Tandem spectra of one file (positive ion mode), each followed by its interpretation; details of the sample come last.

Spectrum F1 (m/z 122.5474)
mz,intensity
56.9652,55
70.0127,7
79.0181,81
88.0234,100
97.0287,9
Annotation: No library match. No formula scored well. RT = 7.7 min

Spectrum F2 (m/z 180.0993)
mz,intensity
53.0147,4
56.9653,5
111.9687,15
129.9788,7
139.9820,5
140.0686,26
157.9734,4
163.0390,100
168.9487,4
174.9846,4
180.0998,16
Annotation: Ion formula C8H15NNaO2+; adduct and structure open. Another ion of the same compound would help confirm this. Much of the strong signal is not assigned to this ion. RT = 7.7 min

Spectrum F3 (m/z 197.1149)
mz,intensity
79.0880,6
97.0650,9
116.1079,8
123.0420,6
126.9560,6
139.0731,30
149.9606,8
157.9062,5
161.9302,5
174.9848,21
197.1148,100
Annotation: Likely formula C9H18O3 ([M+Na]+, ion C9H18NaO3+). RT = 7.8 min

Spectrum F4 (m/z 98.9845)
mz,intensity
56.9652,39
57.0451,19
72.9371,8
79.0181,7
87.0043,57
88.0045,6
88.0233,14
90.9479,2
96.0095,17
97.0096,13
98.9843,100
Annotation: Ion formula probably C2H4KO2+. The call may need more than this one scan. Much of the strong signal is not assigned to this ion. RT = 7.8 min

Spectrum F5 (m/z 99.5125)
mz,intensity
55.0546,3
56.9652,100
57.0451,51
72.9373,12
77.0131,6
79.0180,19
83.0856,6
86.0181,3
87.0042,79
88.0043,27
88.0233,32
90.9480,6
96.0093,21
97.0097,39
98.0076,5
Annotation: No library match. No formula scored well. RT = 7.9 min

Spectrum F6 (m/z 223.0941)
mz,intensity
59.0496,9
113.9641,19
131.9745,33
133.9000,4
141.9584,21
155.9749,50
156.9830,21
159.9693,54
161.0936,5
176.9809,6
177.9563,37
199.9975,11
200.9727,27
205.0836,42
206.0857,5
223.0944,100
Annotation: Reads as inorganic or metal-containing ion. Confidence 0.80. RT = 7.9 min

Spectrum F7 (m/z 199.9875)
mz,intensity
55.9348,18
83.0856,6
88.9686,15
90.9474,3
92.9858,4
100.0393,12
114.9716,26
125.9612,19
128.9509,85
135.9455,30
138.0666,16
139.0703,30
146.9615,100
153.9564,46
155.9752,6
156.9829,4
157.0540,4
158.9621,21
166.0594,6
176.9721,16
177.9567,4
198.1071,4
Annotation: Reads as inorganic or metal-containing ion. Confidence 0.80. RT = 7.9 min

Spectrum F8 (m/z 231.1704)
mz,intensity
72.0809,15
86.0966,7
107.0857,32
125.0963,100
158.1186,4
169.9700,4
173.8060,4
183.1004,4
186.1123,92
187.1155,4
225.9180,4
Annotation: Ion formula probably C11H23N2O3+. Confidence 0.83. RT = 7.7 min.
Peak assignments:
- m/z 72.0809 C4H10N+
- m/z 86.0966 C5H12N+
- m/z 107.0857 C8H11+
- m/z 125.0963 C8H13O+
- m/z 186.1123 C9H16NO3+ (C2H7N lost)

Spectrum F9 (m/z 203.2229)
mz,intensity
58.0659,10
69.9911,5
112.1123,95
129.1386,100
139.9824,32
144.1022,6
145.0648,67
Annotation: [M+H]+ of C10H26N4; probably Spermine, NCCCNCCCCNCCCN or a near isomer. Much of the strong signal is not assigned to this ion. RT = 7.7 min

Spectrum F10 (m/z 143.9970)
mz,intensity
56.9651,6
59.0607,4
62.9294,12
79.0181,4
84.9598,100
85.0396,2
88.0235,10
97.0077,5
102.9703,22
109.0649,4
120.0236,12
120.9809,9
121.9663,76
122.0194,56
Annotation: Reads as inorganic or metal-containing ion. Confidence 0.80. RT = 7.8 min

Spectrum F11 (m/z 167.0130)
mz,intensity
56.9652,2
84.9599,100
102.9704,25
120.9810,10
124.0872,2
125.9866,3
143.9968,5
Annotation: Reads as inorganic or metal-containing ion. Confidence 0.80. RT = 7.8 min

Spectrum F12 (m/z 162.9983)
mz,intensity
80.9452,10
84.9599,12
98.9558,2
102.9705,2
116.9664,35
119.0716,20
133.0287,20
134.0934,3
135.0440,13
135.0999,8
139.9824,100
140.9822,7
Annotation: Reads as inorganic or metal-containing ion. Confidence 0.80. RT = 7.7 min

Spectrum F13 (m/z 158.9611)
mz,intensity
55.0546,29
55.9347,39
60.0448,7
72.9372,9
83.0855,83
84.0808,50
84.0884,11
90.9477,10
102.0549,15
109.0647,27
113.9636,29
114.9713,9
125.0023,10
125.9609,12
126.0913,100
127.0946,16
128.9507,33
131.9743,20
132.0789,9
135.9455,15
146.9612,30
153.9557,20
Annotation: Reads as inorganic or metal-containing ion. A better scan would help confirm this. Confidence 0.78. RT = 7.6 min

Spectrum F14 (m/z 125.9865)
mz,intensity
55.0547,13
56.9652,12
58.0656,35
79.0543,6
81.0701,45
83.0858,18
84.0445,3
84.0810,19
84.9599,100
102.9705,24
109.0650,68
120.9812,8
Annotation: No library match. No formula scored well. RT = 7.7 min

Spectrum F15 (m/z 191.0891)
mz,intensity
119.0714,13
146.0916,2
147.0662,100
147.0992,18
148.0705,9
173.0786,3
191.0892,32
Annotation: Reads as siloxane background ion. Confidence 0.95. RT = 7.7 min

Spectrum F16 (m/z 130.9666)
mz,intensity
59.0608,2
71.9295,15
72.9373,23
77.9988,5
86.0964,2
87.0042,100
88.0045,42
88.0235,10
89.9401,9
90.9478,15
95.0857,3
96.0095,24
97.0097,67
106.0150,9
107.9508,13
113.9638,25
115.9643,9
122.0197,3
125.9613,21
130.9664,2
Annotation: Probably not a sample metabolite as such: iron adduct ion, FeC2H5NO2+. Confidence 0.97. RT = 7.7 min

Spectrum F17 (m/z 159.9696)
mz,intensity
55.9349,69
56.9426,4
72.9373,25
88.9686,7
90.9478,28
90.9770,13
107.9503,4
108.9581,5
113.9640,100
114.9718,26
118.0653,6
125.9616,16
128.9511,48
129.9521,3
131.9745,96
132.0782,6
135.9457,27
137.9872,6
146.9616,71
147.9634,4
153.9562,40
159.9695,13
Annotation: Reads as inorganic or metal-containing ion. Confidence 0.80. RT = 7.7 min

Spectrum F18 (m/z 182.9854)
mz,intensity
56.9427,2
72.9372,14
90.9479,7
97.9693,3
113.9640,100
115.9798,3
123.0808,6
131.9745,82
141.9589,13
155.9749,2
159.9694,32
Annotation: Reads as inorganic or metal-containing ion. Confidence 0.80. RT = 7.8 min

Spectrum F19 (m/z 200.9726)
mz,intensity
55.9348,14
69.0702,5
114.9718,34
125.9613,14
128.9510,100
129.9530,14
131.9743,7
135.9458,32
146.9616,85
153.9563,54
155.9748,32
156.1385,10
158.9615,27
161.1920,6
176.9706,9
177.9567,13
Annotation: Reads as inorganic or metal-containing ion. Confidence 0.80. RT = 7.9 min

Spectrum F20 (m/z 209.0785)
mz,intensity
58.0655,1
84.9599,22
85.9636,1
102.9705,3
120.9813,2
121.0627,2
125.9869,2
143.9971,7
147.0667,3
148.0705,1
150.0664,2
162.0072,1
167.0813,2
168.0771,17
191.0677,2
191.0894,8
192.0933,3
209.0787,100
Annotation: Ion formula C9H14NaO4+; adduct and structure open. Another ion of the same compound would help confirm this. RT = 7.9 min

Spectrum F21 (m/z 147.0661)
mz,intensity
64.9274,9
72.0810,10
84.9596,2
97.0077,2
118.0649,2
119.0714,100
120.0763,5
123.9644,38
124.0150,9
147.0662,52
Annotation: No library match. No formula scored well. Neutral losses: CO to 119.0714. RT = 7.6 min

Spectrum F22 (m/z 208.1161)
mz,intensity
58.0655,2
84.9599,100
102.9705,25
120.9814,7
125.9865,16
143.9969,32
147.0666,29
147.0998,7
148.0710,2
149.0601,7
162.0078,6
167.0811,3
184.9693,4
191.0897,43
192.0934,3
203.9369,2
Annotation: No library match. No formula scored well. Neutral losses: NH3 to 191.0897. RT = 7.8 min

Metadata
Run type: pooled QC
Method: positive mode, data-dependent MS2, Q Exactive
Project: Metabolomics Workbench ST000288 - GNPS - Metabolomic profiling of AML Cell Lines
Tags: Metabolomics Workbench, ST000288, In vitro study
